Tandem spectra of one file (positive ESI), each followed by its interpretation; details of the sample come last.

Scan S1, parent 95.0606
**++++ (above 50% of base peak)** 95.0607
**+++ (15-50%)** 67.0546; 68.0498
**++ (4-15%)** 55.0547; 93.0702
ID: Ion C5H7N2+, likely [M+H]+ of C5H6N2; structure open. The spectrum may be mixed. It comes off at 15.0 min. Collision energy 40.

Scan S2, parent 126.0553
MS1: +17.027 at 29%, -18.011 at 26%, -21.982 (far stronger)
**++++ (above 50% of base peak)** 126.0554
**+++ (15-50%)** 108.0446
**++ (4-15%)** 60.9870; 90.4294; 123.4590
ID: Ion formula C6H8NO2+; adduct and structure open. This scan alone may not settle the call. It comes off at 15.3 min. Collision energy 40.

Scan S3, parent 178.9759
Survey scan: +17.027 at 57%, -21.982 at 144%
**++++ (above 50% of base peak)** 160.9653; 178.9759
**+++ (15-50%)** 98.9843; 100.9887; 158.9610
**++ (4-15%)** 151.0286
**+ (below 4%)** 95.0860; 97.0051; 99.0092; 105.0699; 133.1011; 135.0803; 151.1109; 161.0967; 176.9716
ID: Reads as inorganic or metal-containing ion. (p = 0.80). It comes off at 14.9 min. Collision energy 40.

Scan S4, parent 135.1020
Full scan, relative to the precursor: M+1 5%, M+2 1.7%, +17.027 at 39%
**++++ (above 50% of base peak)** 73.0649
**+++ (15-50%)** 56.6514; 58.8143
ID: Ion C6H15O3+, likely [M+H]+ of C6H14O3; structure open. Likely class: Organooxygen compounds. This scan alone may not settle the call. (p = 0.73). It comes off at 14.9 min. Collision energy 40.
Peak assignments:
- m/z 73.0649 C4H9O+ loss of C2H6O2
Structure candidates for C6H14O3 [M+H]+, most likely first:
- 31% 2-(2-Ethoxyethoxy)ethanol, CCOCCOCCO
- 3% 4-(2-hydroxyethoxy)butan-1-ol, OCCCCOCCO
- 66% none of these

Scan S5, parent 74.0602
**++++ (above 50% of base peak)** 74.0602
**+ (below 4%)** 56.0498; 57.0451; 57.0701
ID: Ion C3H8NO+, likely [M+H]+ of C3H7NO; structure open. (p = 0.97) The spectrum may be mixed. It comes off at 15.0 min. Collision energy 40.
Peak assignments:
- m/z 74.0602 C3H8NO+ precursor
- m/z 56.0498 C3H6N+ loss of H2O
Structure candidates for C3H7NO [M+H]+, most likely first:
- 13% Dimethylformamide, CN(C)C=O
- 7% N-Methylacetamide, CNC(C)=O
- 6% Aminoacetone, CC(=O)CN
- 5% Acetone oxime, CC(C)=NO
- 5% Oxazolidine, C1COCN1
- 64% none of these

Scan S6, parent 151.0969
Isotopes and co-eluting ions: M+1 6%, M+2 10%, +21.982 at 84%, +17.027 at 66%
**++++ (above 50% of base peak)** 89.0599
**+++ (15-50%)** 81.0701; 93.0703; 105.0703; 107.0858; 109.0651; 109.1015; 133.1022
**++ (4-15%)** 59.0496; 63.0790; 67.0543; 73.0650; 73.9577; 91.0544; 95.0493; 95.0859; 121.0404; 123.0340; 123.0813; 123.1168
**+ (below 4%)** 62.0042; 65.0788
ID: Tentatively Triethylene glycol, OCCOCCOCCO or a related isomer (C6H14O4, [M+H]+). It comes off at 15.0 min. Collision energy 40.

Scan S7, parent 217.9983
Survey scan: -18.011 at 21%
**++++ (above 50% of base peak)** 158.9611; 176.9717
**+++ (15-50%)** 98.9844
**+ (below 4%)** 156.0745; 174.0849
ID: Ion formula probably C3H10NO6P2+. Likely class: Organic phosphonic acids and derivatives. (p = 0.68). It comes off at 14.9 min. Collision energy 40.
Peak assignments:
- m/z 176.9717 CH7O6P2+ loss of C2H3N
- m/z 158.9611 CH5O5P2+ loss of C2H5NO

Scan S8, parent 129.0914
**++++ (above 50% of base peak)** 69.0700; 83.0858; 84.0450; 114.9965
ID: Ion C7H13O2+, likely [M+H]+ of C7H12O2; structure open. (p = 0.82) The spectrum may be mixed. It comes off at 14.9 min. Collision energy 40.
Peak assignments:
- m/z 83.0858 C6H11+ loss of CH2O2
- m/z 69.0700 C5H9+ loss of C2H4O2
Structure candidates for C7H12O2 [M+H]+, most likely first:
- 41% 5-propyloxolan-2-one, CCCC1CCC(=O)O1
- 7% Methyl (Z)-3-hexenoate, CCC=CCC(=O)OC
- 4% 4-(2-methylpropyl)oxetan-2-one, CC(C)CC1CC(=O)O1
- 48% none of these

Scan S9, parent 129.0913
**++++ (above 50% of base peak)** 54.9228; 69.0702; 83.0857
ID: Ion C7H13O2+, likely [M+H]+ of C7H12O2; structure open. (p = 0.74) The spectrum may be mixed. It comes off at 15.3 min. Collision energy 40.
Peak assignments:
- m/z 83.0857 C6H11+ loss of CH2O2
- m/z 69.0702 C5H9+ loss of C2H4O2
Structure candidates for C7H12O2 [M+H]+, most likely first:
- 30% Methyl (Z)-3-hexenoate, CCC=CCC(=O)OC
- 12% 1-methoxy-4-methylpent-4-en-2-one, C=C(C)CC(=O)COC
- 12% 5-propyloxolan-2-one, CCCC1CCC(=O)O1
- 46% none of these

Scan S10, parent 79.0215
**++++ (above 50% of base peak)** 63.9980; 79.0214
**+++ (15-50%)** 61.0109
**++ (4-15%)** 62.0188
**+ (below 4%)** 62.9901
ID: Likely Dimethyl sulfoxide, C[S+](C)[O-] or a close isomer (C2H6OS, [M+H]+). (p = 0.87). It comes off at 15.2 min. Collision energy 40.
Peak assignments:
- m/z 79.0214 C2H7OS+ precursor
- m/z 62.9901 CH3OS+ loss of CH4
- m/z 61.0109 C2H5S+ loss of H2O
Structure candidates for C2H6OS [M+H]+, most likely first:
- 45% Dimethyl sulfoxide, C[S+](C)[O-]
- 55% none of these

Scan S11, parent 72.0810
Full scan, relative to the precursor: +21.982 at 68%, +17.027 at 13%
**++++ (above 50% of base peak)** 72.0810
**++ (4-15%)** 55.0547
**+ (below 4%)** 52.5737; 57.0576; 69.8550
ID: Ion formula C4H10N+; adduct and structure open. May be an in-source fragment. (p = 1.00). It comes off at 15.3 min. Collision energy 40.
Peak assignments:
- m/z 72.0810 C4H10N+ precursor
- m/z 55.0547 C4H7+ loss of NH3

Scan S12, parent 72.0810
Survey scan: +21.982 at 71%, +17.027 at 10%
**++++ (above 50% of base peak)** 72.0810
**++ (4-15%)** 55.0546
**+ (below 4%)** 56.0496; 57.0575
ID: Ion formula probably C4H10N+. May be an in-source fragment. (p = 0.87). It comes off at 14.9 min. Collision energy 40.
Peak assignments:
- m/z 72.0810 C4H10N+ precursor
- m/z 56.0496 C3H6N+ loss of CH4
- m/z 55.0546 C4H7+ loss of NH3

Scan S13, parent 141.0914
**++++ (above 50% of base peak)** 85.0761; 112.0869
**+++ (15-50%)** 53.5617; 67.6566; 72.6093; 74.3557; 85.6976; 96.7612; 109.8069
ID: Ion C8H13O2+, likely [M+H]+ of C8H12O2; structure open. Some main peaks are unassigned, so the spectrum may be mixed. The spectrum may be mixed. It comes off at 14.9 min. Collision energy 40.

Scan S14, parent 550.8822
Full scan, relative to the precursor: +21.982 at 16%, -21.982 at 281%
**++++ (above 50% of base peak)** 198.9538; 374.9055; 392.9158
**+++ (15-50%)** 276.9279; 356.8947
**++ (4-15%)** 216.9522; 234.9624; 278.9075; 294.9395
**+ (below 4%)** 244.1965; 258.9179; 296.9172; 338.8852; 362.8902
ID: Reads as inorganic or metal-containing ion. (p = 0.80). It comes off at 14.9 min. Collision energy 40.

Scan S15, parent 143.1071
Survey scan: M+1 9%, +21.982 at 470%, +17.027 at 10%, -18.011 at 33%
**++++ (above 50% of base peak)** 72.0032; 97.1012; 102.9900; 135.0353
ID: Ion C8H15O2+, likely [M+H]+ of C8H14O2; structure open. It comes off at 14.9 min. Collision energy 40.

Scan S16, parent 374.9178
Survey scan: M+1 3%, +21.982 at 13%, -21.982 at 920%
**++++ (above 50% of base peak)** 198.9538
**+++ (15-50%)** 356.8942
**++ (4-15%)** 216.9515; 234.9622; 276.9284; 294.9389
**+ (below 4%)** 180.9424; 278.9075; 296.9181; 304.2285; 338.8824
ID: Reads as inorganic or metal-containing ion. (p = 0.80). It comes off at 14.9 min. Collision energy 40.

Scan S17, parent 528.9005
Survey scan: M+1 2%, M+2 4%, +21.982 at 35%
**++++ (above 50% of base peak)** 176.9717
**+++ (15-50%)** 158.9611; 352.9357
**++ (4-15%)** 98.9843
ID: Reads as inorganic or metal-containing ion. (p = 0.80). It comes off at 14.9 min. Collision energy 40.

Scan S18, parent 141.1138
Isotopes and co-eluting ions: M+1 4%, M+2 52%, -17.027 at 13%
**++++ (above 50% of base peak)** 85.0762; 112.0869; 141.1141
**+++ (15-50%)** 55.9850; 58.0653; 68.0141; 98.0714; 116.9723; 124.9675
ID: Likely Methenamine, C1N2CN3CN1CN(C2)C3 or a close isomer (C6H12N4, [M+H]+). (p = 0.76). It comes off at 15.0 min. Collision energy 40.
Peak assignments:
- m/z 141.1141 C6H13N4+ precursor
- m/z 112.0869 C5H10N3+ loss of CH3N
- m/z 98.0714 C4H8N3+ loss of C2H5N
- m/z 85.0762 C4H9N2+ loss of C2H4N2
- m/z 58.0653 C3H8N+ loss of C3H5N3
Structure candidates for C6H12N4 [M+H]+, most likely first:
- 38% Methenamine, C1N2CN3CN1CN(C2)C3
- 4% 1,2,3,4,5,6,7,8-octahydropyrazino[2,3-b]pyrazine, C1CNC2=C(N1)NCCN2
- 58% none of these

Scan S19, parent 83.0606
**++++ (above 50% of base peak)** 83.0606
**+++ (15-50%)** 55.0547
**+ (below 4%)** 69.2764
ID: Ion formula C4H7N2+; adduct and structure open. This scan alone may not settle the call. It comes off at 15.2 min. Collision energy 40.

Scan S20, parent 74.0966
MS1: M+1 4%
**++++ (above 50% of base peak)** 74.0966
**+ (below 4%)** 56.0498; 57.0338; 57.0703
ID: Ion formula probably C4H12N+. It comes off at 15.0 min. Collision energy 40.

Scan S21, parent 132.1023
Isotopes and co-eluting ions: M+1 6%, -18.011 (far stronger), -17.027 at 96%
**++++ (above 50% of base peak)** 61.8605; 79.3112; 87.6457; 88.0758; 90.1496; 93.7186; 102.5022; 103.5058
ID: Ion formula C6H14NO2+; adduct and structure open. This ion alone may not settle the call. Some main peaks are unassigned, so the spectrum may be mixed. It comes off at 15.2 min. Collision energy 40.

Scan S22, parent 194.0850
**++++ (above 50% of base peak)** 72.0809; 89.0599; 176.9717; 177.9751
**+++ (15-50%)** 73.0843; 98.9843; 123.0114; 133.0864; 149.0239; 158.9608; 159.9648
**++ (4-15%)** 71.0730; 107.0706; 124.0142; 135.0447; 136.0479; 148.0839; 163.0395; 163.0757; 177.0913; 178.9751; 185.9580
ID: Ion formula C7H16NO3S+; adduct and structure open. This ion alone may not settle the call. Some main peaks are unassigned, so the spectrum may be mixed. The spectrum may be mixed. It comes off at 15.0 min. Collision energy 40.

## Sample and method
Instrument: Thermo Q Exactive HF-X Orbitrap
Run details: method: positive ion data-dependent MS/MS; run type: pooled QC; chromatography: HILIC; SeQuant ZIC- pHILIC (150 x 2.1mm,5um); material: Blood (serum)
Dataset: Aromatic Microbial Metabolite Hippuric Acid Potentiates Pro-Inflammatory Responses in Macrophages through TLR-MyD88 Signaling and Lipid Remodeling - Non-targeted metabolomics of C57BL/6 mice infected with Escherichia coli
